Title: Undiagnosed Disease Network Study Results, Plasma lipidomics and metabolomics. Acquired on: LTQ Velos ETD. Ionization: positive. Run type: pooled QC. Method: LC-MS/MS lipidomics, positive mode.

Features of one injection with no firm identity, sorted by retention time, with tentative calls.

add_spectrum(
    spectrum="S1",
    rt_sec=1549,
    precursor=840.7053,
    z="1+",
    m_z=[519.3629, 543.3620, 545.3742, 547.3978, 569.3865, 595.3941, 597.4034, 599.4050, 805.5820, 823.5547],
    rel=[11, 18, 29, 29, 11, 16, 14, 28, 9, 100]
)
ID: Composition C53H94NO6+; not identified further. This scan alone may not settle the call. Some main peaks are unassigned, so the spectrum may be mixed.

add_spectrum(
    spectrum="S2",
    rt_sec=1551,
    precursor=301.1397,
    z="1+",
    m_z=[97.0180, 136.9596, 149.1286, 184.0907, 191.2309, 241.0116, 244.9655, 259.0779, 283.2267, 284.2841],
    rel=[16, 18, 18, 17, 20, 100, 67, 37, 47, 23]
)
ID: Best ion formula, uncertain: C16H22NaO4+. This scan alone may not settle the call.

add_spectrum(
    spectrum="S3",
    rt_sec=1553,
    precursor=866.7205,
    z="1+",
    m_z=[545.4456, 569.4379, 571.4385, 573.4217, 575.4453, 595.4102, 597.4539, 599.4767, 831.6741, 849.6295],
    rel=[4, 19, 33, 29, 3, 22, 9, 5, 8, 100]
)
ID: Composition C55H96NO6+; not identified further. This scan alone may not settle the call. Some main peaks are unassigned, so the spectrum may be mixed.

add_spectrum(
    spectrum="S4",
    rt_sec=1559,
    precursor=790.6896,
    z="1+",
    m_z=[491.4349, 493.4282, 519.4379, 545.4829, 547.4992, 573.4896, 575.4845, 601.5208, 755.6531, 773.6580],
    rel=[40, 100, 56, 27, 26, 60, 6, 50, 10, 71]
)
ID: Composition C49H92NO6+; not identified further.

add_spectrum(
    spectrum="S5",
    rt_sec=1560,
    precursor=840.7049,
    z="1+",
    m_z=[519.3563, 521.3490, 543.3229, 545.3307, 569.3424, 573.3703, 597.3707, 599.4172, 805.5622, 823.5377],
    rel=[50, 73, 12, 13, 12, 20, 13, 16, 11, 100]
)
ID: Best ion formula, uncertain: C53H94NO6+. Some main peaks are unassigned, so the spectrum may be mixed.

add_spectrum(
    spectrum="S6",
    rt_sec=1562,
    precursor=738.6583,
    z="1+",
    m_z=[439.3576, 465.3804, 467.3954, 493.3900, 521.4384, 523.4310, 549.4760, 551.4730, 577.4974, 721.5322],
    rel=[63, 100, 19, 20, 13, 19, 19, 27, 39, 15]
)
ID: Composition C45H88NO6+; not identified further. This scan alone may not settle the call. Some main peaks are unassigned, so the spectrum may be mixed.

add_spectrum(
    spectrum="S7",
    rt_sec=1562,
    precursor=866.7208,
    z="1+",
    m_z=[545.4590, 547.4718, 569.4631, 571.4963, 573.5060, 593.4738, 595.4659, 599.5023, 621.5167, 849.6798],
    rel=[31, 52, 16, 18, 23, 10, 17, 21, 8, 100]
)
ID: Best ion formula, uncertain: C55H96NO6+.
Peaks:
  545.4590 C38H59NO+•
  547.4718 C35H63O4+
  571.4963 C37H65NO3+•
  573.5060 C34H69O6+
  599.5023 C39H67O4+

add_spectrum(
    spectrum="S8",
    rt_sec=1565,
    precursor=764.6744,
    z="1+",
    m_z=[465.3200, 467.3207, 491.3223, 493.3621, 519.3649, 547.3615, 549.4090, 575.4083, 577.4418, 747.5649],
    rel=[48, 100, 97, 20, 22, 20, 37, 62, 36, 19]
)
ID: Composition C47H90NO6+; not identified further. This scan alone may not settle the call. Some main peaks are unassigned, so the spectrum may be mixed.

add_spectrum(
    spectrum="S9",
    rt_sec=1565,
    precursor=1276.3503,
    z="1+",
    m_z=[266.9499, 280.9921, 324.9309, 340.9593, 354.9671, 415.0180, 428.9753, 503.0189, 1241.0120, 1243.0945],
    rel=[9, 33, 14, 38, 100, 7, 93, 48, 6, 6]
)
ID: Reads as siloxane background ion. This scan alone may not settle the call.

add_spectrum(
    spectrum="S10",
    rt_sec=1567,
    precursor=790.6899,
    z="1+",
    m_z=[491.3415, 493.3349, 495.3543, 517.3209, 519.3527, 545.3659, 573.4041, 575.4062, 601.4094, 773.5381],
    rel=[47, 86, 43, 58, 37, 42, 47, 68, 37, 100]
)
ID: Composition C49H92NO6+; not identified further. This scan alone may not settle the call. Some main peaks are unassigned, so the spectrum may be mixed.

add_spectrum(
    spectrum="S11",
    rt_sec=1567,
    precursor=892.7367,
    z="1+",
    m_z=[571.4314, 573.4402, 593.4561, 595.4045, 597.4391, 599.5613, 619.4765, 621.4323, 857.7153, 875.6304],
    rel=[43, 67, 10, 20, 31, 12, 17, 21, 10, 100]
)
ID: Composition C57H98NO6+; not identified further. This scan alone may not settle the call.

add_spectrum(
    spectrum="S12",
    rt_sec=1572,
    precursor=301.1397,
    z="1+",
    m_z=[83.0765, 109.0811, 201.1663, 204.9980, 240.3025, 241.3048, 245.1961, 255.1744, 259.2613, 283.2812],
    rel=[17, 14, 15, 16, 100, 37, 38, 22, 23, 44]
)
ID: Best ion formula, uncertain: C16H22NaO4+. This scan alone may not settle the call.

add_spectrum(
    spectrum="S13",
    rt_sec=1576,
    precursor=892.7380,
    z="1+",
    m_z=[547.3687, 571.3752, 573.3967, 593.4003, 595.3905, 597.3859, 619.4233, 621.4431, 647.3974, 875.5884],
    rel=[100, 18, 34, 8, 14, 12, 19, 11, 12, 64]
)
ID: Best ion formula, uncertain: C57H98NO6+. Some main peaks are unassigned, so the spectrum may be mixed.

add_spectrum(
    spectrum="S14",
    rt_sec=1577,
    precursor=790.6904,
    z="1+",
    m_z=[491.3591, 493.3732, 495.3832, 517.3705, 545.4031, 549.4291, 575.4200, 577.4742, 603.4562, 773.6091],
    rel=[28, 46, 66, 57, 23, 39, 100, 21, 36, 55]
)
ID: Composition C49H92NO6+; not identified further. This scan alone may not settle the call. Some main peaks are unassigned, so the spectrum may be mixed.

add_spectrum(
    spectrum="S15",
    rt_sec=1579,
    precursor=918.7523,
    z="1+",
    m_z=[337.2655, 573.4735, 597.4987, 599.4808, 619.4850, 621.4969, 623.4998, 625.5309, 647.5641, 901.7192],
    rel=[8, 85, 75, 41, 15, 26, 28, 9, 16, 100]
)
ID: Composition C59H100NO6+; not identified further. This scan alone may not settle the call.

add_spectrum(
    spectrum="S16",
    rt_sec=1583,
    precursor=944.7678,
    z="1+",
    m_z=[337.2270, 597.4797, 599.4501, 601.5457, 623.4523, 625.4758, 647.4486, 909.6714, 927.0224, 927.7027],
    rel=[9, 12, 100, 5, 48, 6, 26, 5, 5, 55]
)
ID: Best ion formula, uncertain: C61H102NO6+.

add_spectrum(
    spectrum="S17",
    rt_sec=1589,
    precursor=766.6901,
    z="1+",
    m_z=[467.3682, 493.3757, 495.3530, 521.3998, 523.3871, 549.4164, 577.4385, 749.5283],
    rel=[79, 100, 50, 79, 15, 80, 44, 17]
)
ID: Composition C47H92NO6+; not identified further. This scan alone may not settle the call. Some main peaks are unassigned, so the spectrum may be mixed.

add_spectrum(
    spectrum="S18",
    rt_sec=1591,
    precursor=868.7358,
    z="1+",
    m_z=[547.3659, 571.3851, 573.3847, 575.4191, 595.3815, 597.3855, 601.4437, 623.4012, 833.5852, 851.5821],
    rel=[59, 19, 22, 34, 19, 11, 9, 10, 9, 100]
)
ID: Best ion formula, uncertain: C55H98NO6+. Some main peaks are unassigned, so the spectrum may be mixed.

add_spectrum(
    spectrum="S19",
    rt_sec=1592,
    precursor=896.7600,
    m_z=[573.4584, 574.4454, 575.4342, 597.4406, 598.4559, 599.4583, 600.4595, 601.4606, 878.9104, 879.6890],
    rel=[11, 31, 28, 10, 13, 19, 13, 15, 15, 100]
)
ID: Best ion formula, uncertain: C57H100NO6+. What was isolated is the M+2 isotope of that ion.

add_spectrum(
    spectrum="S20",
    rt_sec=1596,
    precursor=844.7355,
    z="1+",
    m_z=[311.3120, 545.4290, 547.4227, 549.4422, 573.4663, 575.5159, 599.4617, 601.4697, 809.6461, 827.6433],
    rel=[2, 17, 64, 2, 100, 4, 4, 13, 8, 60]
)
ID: Best ion formula, uncertain: C53H98NO6+. Some main peaks are unassigned, so the spectrum may be mixed.

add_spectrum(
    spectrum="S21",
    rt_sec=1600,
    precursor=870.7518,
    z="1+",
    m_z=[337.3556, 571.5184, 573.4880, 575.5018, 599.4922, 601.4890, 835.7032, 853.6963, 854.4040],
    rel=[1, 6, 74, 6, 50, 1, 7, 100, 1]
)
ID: Composition C55H100NO6+; not identified further. Class: Glycerolipids.
Peaks:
  573.4880 C37H65O4+
  575.5018 C37H67O4+
  599.4922 C38H65NO4+•

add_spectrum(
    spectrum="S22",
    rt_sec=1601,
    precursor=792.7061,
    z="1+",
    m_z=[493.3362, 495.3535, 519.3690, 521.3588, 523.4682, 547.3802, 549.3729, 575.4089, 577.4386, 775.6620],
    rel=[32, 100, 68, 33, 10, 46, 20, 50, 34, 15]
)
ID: Best ion formula, uncertain: C49H94NO6+. Some main peaks are unassigned, so the spectrum may be mixed.

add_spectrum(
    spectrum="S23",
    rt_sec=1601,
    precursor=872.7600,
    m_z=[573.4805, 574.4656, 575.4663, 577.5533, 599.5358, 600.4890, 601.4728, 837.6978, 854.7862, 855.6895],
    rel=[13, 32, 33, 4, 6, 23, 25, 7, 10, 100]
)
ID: Best ion formula, uncertain: C55H100NO6+. What was isolated is the M+2 isotope of that ion.

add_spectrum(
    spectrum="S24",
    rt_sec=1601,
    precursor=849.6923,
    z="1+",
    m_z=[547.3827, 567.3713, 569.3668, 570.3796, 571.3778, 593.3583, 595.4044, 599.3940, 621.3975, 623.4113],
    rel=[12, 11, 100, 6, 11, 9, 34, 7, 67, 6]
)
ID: Composition C53H94NaO6+; not identified further. This scan alone may not settle the call. Some main peaks are unassigned, so the spectrum may be mixed.

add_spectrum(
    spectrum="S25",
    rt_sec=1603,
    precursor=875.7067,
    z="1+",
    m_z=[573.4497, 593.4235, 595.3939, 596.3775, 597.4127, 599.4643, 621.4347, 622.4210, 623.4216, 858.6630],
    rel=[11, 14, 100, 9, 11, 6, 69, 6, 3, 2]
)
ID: Best ion formula, uncertain: C55H96NaO6+.
Peaks:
  595.3939 C35H56NaO6+

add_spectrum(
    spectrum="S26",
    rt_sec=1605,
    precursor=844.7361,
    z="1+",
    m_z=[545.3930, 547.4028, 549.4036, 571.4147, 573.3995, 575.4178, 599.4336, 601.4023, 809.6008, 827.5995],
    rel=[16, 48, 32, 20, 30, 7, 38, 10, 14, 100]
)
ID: Best ion formula, uncertain: C53H98NO6+. This scan alone may not settle the call. Some main peaks are unassigned, so the spectrum may be mixed.

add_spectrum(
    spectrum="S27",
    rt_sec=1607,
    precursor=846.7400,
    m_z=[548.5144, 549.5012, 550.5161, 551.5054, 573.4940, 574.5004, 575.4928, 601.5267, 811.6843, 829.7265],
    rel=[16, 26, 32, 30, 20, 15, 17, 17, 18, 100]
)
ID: Best ion formula, uncertain: C53H98NO6+. What was isolated is the M+2 isotope of that ion.

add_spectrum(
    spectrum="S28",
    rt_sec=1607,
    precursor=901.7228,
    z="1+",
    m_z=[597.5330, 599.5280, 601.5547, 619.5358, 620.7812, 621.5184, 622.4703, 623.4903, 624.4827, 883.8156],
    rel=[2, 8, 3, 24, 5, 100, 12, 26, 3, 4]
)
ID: Best ion formula, uncertain: C57H98NaO6+.
Peaks:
  621.5184 C40H70NaO3+

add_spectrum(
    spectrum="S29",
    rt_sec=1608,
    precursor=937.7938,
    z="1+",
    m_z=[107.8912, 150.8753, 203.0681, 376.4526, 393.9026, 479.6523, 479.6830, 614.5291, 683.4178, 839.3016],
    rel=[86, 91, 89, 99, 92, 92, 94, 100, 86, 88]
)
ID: Best ion formula, uncertain: C59H105N2O6+. Another ion of the same compound would help confirm this.

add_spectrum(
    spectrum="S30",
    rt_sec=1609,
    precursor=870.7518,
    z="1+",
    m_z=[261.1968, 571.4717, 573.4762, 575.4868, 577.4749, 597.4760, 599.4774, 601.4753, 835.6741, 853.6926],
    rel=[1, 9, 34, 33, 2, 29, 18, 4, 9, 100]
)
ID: Best ion formula, uncertain: C55H100NO6+. Some main peaks are unassigned, so the spectrum may be mixed.
